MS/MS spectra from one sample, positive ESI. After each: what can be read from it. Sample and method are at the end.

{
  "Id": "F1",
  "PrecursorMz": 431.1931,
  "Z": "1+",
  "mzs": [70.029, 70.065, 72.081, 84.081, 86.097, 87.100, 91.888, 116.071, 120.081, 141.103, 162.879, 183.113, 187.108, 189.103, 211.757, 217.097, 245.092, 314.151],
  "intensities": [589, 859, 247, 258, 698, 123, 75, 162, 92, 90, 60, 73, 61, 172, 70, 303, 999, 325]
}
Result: Peaks explained: 314.151 C17H20N3O3+, 245.092 C13H13N2O3+, 217.097 C12H13N2O2+, 86.097 C5H12N+, 70.065 C4H8N+, 70.029 C3H4NO+. Best ion formula, uncertain: C21H27N4O6+. (p = 0.53). It comes off at 143 s.

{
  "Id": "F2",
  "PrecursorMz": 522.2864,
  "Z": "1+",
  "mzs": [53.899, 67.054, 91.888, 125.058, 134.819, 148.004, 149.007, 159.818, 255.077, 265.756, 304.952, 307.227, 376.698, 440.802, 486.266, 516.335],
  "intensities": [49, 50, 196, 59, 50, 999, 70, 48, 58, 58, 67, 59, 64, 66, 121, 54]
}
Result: Precursor loses 2 H2O to 486.266. Fragments: 307.227 C19H31O3+, 148.004 C2H7NNaO3S+, 125.058 C5H10NaO2+. Likely formula C26H45NO6S ([M+Na]+, ion C26H45NNaO6S+). Likely class: Steroids and steroid derivatives. (p = 0.82). It comes off at 213 s.
Possible structures for C26H45NO6S [M+Na]+ (probability): Taurodeoxycholic acid, CC(CCC(=O)NCCS(=O)(=O)O)C1CCC2C3CCC4CC(O)CCC4(C)C3CC(O)C12C (23%); CC(CCC(=O)NCCS(=O)(=O)O)C1CCC2C1C(C)CC1C2C(O)CC2CC(O)CCC21C (6%); none of these (71%)

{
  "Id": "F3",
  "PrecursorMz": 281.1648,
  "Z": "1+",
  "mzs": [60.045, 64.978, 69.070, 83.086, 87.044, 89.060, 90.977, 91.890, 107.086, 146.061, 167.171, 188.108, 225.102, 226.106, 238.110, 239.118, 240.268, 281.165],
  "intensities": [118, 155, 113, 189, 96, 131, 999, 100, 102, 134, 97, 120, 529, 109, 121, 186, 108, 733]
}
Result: Precursor loses C3H6 to 239.118, C4H8 to 225.102. Fragments with one fitting formula: 107.086 C8H11+, 83.086 C6H11+, 69.070 C5H9+, 60.045 C2H6NO+. It comes off at 498 s.

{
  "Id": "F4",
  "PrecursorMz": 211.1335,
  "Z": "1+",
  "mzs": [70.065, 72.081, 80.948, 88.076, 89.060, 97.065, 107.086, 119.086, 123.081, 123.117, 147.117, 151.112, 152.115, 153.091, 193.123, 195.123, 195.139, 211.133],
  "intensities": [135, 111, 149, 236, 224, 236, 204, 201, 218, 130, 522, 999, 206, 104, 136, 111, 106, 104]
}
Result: Precursor loses H2O to 193.123, C2H4O2 to 151.112, CH2O2 + H2O to 147.117. Fragments with one fitting formula: 151.112 C10H15O+, 147.117 C11H15+, 123.081 C8H11O+, 119.086 C9H11+, 107.086 C8H11+, 97.065 C6H9O+, 89.060 C4H9O2+, 88.076 C4H10NO+. It comes off at 162 s.

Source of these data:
Organism: Mus musculus
Acquired on: Q Exactive
Run details: material: feces; treatment: mono-colonized with Clostridium ramosum
Dataset: Mono-Colonized GF Reporter Mice
Repository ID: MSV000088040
